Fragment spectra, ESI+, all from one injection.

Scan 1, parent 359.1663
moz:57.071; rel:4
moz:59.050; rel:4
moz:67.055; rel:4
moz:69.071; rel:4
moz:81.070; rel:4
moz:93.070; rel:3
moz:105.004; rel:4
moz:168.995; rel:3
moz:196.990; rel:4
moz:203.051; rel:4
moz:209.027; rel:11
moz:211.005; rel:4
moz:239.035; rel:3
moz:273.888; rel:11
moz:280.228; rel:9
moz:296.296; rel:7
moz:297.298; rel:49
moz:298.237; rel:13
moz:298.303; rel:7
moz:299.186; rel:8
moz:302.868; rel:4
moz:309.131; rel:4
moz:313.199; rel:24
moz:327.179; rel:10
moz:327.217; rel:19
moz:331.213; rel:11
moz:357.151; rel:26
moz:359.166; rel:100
Small ions: 93.070 C7H9+, 81.070 C6H9+, 69.071 C5H9+, 67.055 C5H7+. No formula scored well. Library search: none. Retention 29.6 min.

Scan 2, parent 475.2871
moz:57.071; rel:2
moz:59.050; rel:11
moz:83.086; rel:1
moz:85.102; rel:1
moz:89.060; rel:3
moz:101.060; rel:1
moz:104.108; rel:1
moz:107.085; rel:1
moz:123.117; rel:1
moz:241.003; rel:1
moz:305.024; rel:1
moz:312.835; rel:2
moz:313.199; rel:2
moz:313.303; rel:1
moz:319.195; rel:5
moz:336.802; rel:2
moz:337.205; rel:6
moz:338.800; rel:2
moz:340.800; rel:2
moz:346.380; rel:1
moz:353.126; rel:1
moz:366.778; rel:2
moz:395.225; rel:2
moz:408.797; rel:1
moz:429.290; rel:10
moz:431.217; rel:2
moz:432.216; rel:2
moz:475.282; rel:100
Small ions: 123.117 C9H15+, 107.085 C8H11+, 104.108 C5H14NO+, 101.060 C5H9O2+, 89.060 C4H9O2+, 85.102 C6H13+, 83.086 C6H11+, 57.071 C4H9+. No formula scored well. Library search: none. Retention 29.6 min.

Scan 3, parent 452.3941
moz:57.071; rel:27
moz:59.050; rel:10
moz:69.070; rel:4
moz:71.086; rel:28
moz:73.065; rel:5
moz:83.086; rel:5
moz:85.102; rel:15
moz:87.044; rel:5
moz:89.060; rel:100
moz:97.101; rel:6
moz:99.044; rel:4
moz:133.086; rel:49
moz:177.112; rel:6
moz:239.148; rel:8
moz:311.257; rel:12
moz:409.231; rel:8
Tentatively CCCCCCCCCCCCCCOCCOCCOCCOCCOCCO or a related isomer (C24H50O6, [M+NH4]+). Class: Organooxygen compounds. Confidence 0.53. Retention 29.6 min.
Ranked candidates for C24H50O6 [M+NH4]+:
  CCCCCCCCCCCCCCOCCOCCOCCOCCOCCO, p=0.53
  other, p=0.47
Peak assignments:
  99.044 = C5H7O2+
  97.101 = C7H13+
  87.044 = C4H7O2+
  85.102 = C6H13+
  83.086 = C6H11+
  73.065 = C4H9O+
  71.086 = C5H11+
  69.070 = C5H9+
  59.050 = C3H7O+
  57.071 = C4H9+

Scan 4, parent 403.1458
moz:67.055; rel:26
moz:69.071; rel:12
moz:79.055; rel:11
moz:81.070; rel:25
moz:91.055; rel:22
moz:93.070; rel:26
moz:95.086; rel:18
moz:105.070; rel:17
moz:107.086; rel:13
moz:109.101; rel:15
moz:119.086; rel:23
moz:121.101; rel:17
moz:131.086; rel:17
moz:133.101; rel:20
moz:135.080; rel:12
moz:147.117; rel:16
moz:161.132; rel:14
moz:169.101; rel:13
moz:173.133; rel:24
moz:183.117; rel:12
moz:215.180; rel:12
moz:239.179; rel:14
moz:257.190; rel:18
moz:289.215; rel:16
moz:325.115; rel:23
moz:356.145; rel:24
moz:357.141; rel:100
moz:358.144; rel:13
Precursor loses CH2O2 to 357.141. Small ions: 173.133 C13H17+, 147.117 C11H15+, 133.101 C10H13+, 131.086 C10H11+, 121.101 C9H13+, 119.086 C9H11+, 109.101 C8H13+, 107.086 C8H11+, 105.070 C8H9+, 95.086 C7H11+, 93.070 C7H9+, 91.055 C7H7+, 81.070 C6H9+, 79.055 C6H7+, 67.055 C5H7+. Formula candidates: C24H20FN2O3+ 0.49. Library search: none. Retention 29.6 min.

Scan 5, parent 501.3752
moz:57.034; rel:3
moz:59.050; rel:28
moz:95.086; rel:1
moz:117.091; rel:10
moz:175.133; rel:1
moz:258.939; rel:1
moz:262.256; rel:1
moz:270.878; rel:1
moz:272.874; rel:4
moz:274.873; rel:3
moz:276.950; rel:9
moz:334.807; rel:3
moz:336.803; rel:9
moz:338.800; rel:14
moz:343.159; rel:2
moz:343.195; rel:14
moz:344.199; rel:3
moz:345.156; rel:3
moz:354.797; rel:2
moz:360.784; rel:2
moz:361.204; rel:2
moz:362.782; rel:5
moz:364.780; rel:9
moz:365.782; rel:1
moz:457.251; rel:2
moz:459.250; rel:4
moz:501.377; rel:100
Ion formula probably C26H54NaO7+. This ion alone may not settle the call. Retention 29.6 min.

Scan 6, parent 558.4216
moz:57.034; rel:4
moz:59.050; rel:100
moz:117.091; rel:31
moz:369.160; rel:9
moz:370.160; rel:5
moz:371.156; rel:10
Tentatively PPG (9), CC(O)COC(C)COC(C)COC(C)COC(C)COC(C)COC(C)COC(C)COC(C)CO (C27H56O10, [M+NH4]+). Class: Organooxygen compounds. Confidence 0.57. Retention 29.6 min.
Ranked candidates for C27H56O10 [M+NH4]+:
  PPG (9), CC(O)COC(C)COC(C)COC(C)COC(C)COC(C)COC(C)COC(C)COC(C)CO, p=0.57
  other, p=0.43
Peak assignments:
  117.091 = C6H13O2+
  59.050 = C3H7O+
  57.034 = C3H5O+

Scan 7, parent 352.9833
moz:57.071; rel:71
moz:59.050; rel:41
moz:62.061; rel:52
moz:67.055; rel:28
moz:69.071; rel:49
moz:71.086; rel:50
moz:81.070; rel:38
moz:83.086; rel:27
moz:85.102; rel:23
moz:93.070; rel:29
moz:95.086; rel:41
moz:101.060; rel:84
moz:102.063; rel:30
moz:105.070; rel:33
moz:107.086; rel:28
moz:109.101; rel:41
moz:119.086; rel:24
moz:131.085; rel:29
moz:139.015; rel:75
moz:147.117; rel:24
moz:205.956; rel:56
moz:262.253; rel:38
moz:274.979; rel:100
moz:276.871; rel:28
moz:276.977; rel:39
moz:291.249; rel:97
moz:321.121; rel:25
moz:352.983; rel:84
Small ions: 147.117 C11H15+, 119.086 C9H11+, 109.101 C8H13+, 107.086 C8H11+, 105.070 C8H9+, 101.060 C5H9O2+, 95.086 C7H11+, 93.070 C7H9+, 85.102 C6H13+, 83.086 C6H11+, 81.070 C6H9+, 71.086 C5H11+, 67.055 C5H7+, 62.061 C2H8NO+. No formula scored well. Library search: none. Retention 29.7 min.

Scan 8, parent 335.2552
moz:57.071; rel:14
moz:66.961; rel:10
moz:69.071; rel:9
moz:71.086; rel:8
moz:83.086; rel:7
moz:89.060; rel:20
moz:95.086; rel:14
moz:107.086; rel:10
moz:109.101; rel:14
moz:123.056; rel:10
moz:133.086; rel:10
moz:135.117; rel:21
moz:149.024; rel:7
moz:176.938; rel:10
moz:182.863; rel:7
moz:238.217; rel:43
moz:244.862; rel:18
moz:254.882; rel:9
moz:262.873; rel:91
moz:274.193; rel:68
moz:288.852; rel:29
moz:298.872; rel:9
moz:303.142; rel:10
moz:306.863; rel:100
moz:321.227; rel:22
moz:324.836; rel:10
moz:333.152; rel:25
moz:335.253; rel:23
Small ions: 133.086 C6H13O3+, 123.056 C6H7N2O+, 109.101 C8H13+, 107.086 C8H11+, 95.086 C7H11+, 89.060 C4H9O2+, 83.086 C6H11+, 71.086 C5H11+. No formula scored well. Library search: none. Retention 29.7 min.

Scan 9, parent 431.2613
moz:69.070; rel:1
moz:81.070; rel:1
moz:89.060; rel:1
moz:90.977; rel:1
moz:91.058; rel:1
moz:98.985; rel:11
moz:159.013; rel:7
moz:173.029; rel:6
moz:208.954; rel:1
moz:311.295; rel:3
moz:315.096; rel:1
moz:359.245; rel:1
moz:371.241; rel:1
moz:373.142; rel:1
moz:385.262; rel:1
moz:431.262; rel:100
Precursor loses C2H4O2 to 371.241. Small ions: 89.060 C4H9O2+, 81.070 C6H9+, 69.070 C5H9+. No formula scored well. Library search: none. Retention 29.7 min.

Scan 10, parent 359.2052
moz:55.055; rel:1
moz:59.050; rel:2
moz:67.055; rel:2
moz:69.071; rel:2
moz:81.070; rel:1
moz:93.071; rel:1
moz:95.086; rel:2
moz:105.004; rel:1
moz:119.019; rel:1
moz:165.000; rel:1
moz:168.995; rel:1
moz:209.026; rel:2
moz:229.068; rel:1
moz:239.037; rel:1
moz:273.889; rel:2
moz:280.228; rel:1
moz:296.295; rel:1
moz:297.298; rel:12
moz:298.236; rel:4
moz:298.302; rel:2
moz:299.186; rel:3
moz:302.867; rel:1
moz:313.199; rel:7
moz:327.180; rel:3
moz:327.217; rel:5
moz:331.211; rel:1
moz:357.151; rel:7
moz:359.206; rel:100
Precursor loses CH4O to 327.180. Small ions: 95.086 C7H11+, 93.071 C7H9+, 81.070 C6H9+, 69.071 C5H9+, 67.055 C5H7+. No formula scored well. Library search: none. Retention 29.7 min.

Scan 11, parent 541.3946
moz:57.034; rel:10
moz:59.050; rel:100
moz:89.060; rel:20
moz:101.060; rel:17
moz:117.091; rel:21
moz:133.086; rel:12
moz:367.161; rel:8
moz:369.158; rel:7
[M+H]+ of C27H56O10; probably PPG (9), CC(O)COC(C)COC(C)COC(C)COC(C)COC(C)COC(C)COC(C)COC(C)CO or a near isomer. Class: Organooxygen compounds. Confidence 0.77. Retention 29.7 min.
Ranked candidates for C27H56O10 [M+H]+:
  PPG (9), CC(O)COC(C)COC(C)COC(C)COC(C)COC(C)COC(C)COC(C)COC(C)CO, p=0.49
  other, p=0.51
Peak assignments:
  133.086 = C6H13O3+
  117.091 = C6H13O2+
  101.060 = C5H9O2+
  89.060 = C4H9O2+
  59.050 = C3H7O+
  57.034 = C3H5O+

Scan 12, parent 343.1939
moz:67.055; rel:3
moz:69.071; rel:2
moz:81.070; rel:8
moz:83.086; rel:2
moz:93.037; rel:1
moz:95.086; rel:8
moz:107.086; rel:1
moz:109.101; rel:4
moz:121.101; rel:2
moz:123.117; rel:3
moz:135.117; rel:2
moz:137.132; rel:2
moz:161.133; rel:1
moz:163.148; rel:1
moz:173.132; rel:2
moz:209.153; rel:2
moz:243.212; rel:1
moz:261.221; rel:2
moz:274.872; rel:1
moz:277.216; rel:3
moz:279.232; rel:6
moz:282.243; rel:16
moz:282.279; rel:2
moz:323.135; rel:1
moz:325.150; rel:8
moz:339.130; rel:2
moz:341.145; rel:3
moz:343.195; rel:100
Small ions: 163.148 C12H19+, 161.133 C12H17+, 137.132 C10H17+, 123.117 C9H15+, 121.101 C9H13+, 109.101 C8H13+, 107.086 C8H11+, 95.086 C7H11+, 83.086 C6H11+, 81.070 C6H9+, 69.071 C5H9+, 67.055 C5H7+. No formula scored well. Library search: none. Retention 29.7 min.

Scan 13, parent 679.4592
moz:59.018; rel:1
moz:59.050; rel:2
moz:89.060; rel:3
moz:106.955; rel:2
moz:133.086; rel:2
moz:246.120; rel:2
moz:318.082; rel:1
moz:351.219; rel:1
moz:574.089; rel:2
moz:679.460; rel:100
Composition C33H68NaO12+; not identified further. This ion alone may not settle the call. Retention 29.7 min.

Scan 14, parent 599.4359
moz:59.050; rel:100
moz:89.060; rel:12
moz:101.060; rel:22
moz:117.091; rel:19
Tentatively CC(O)COC(C)COC(C)COC(C)COC(C)COCC(C)OCC(C)OCC(C)OCC(C)OCC(C)O or a related isomer (C30H62O11, [M+H]+). Class: Organooxygen compounds. Confidence 0.52. Retention 29.8 min.
Ranked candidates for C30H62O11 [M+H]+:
  PPG (10), CC(O)COC(C)COC(C)COC(C)COC(C)COC(C)COC(C)COC(C)COC(C)COC(C)CO, p=0.30
  CC(O)COC(C)COC(C)COC(C)COC(C)COCC(C)OCC(C)OCC(C)OCC(C)OCC(C)O, p=0.13
  other, p=0.57
Peak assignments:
  117.091 = C6H13O2+
  101.060 = C5H9O2+
  89.060 = C4H9O2+
  59.050 = C3H7O+

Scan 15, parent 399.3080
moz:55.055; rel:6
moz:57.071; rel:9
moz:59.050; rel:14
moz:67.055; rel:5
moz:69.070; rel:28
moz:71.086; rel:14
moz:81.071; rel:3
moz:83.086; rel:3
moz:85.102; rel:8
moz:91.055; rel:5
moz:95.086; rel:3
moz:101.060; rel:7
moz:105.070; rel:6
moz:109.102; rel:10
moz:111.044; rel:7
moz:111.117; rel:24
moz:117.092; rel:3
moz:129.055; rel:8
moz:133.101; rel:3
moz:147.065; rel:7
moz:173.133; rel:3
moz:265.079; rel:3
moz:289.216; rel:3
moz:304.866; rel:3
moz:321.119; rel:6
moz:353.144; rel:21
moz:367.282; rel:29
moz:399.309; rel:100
Small ions: 173.133 C13H17+, 133.101 C10H13+, 129.055 C6H9O3+, 117.092 C6H13O2+, 111.117 C8H15+, 111.044 C6H7O2+, 109.102 C8H13+, 105.070 C8H9+, 101.060 C5H9O2+, 95.086 C7H11+, 91.055 C7H7+, 85.102 C6H13+, 83.086 C6H11+, 81.071 C6H9+, 71.086 C5H11+, 69.070 C5H9+, 67.055 C5H7+. No formula scored well. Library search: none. Retention 29.8 min.

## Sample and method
Species: Vulcanidas insolatus
Acquired on: Q Exactive
Preparation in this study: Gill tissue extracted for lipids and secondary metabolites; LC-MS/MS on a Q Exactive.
Material: gill tissue
Project: Bathymodiolus comp
